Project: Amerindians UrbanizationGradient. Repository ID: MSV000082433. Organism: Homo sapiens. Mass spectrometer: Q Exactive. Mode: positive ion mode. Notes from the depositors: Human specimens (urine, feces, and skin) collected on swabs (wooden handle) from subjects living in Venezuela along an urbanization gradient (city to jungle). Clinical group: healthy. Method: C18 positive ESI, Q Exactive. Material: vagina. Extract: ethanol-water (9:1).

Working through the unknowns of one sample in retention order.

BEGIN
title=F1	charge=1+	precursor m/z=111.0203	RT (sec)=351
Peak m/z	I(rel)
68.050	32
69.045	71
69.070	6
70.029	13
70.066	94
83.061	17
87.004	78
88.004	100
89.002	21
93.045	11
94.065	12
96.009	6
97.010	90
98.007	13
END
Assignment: Not annotated.

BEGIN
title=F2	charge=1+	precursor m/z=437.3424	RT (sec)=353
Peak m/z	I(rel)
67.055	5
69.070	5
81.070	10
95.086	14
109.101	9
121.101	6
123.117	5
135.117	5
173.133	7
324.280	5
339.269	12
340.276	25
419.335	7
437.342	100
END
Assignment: Ion formula probably C30H45O2+. (p = 0.77)

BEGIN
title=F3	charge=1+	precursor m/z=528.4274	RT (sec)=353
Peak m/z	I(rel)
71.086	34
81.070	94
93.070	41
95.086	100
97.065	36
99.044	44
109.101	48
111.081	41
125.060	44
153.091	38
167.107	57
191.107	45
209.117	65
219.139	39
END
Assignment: Ion formula probably C30H58NO6+. (p = 0.75)

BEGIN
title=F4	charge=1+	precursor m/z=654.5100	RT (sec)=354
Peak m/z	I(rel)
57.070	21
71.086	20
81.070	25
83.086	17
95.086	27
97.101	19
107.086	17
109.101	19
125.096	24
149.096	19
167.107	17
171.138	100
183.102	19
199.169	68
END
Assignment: Ranked ion formulas (unconfirmed): C41H68NO5+, score 0.49. Fragments with one fitting formula: 109.101 C8H13+, 107.086 C8H11+, 97.101 C7H13+, 95.086 C7H11+, 83.086 C6H11+, 81.070 C6H9+, 71.086 C5H11+, 57.070 C4H9+.

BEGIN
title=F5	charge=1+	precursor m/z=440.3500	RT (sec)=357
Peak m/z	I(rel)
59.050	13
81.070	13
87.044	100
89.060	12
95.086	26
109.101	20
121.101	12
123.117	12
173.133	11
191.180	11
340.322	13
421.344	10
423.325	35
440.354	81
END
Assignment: Ranked ion formulas (unconfirmed): C29H46NO2+, score 0.62. Precursor loses NH3 to 423.325. Fragments with one fitting formula: 173.133 C13H17+, 123.117 C9H15+, 109.101 C8H13+, 95.086 C7H11+, 89.060 C4H9O2+, 87.044 C4H7O2+, 81.070 C6H9+, 59.050 C3H7O+.

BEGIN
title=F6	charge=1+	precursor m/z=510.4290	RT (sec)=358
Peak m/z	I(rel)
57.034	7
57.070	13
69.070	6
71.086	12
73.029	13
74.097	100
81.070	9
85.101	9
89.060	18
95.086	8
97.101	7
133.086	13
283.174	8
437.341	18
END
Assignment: Fragments with one fitting formula: 95.086 C7H11+, 89.060 C4H9O2+, 85.101 C6H13+, 81.070 C6H9+, 74.097 C4H12N+, 73.029 C3H5O2+, 71.086 C5H11+, 57.070 C4H9+. Commonly read as 89.060 (polyethylene glycol unit), though other structures fit.

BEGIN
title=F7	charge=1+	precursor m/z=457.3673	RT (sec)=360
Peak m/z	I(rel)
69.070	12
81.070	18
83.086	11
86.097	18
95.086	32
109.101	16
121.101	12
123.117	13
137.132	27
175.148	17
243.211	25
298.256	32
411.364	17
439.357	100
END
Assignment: Precursor loses H2O to 439.357, CH2O2 to 411.364. Fragments with one fitting formula: 137.132 C10H17+, 123.117 C9H15+, 109.101 C8H13+, 95.086 C7H11+, 86.097 C5H12N+, 83.086 C6H11+, 81.070 C6H9+, 69.070 C5H9+. Commonly read as 86.097 (leucine or isoleucine immonium), though other structures fit.

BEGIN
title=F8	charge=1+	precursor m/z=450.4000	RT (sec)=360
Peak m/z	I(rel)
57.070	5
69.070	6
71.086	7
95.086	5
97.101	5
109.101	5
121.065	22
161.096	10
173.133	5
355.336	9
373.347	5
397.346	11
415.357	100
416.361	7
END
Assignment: Fragments with one fitting formula: 173.133 C13H17+, 97.101 C7H13+, 95.086 C7H11+, 71.086 C5H11+, 69.070 C5H9+, 57.070 C4H9+.

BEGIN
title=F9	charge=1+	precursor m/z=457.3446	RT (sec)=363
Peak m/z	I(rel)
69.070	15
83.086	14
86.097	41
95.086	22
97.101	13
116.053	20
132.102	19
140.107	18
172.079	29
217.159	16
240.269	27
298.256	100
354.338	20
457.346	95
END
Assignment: C25H49N2O3S+; most likely C25H48N2O3S as [M+H]+. No structure assigned. (p = 0.88)

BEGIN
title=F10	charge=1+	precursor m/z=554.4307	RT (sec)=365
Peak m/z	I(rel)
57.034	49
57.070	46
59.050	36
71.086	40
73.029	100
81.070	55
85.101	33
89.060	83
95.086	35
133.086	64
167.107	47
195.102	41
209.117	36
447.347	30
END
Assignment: Fragments with one fitting formula: 95.086 C7H11+, 89.060 C4H9O2+, 81.070 C6H9+, 73.029 C3H5O2+, 71.086 C5H11+, 59.050 C3H7O+, 57.070 C4H9+, 57.034 C3H5O+. Commonly read as 89.060 (polyethylene glycol unit), though other structures fit.

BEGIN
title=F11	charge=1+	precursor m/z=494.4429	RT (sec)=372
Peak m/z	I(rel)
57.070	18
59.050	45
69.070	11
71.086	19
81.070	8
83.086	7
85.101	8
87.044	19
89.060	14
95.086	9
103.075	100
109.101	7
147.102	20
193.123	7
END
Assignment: C27H60NO6+; most likely C27H56O6 as [M+NH4]+. No structure assigned. (p = 0.77).
Ranked candidates for C27H56O6 [M+NH4]+: CCCCCCCCCCCCCCCCOCCOCCOCCOCCOCCOC (0.35); CCCCCCCCCCCCCCCCOCC(COCCOCCOCCOC)OC (in silico) (0.03); something else (0.62)

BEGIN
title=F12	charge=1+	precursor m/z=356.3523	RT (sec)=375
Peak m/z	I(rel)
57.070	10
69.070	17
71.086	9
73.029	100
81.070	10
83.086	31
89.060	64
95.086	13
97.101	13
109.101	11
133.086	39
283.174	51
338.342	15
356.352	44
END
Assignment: Ion formula probably C22H46NO2+. (p = 0.86)

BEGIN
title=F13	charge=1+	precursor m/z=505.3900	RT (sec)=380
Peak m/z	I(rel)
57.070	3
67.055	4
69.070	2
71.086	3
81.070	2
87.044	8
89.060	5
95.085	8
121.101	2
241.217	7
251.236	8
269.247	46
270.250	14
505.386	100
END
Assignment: Fragments with one fitting formula: 95.085 C7H11+, 89.060 C4H9O2+, 87.044 C4H7O2+, 81.070 C6H9+, 71.086 C5H11+, 67.055 C5H7+, 57.070 C4H9+.

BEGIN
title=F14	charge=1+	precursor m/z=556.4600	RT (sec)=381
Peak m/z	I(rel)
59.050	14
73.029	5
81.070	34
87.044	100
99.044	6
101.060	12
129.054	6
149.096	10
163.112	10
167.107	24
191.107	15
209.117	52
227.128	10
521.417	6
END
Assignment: C32H62NO6+; most likely C32H58O6 as [M+NH4]+. No structure assigned. (p = 0.85)

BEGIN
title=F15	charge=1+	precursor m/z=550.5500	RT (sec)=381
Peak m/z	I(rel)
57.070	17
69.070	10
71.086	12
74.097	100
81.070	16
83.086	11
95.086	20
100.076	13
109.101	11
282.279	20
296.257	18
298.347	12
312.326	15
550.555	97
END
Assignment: Fragments with one fitting formula: 109.101 C8H13+, 95.086 C7H11+, 83.086 C6H11+, 81.070 C6H9+, 74.097 C4H12N+, 71.086 C5H11+, 69.070 C5H9+, 57.070 C4H9+.
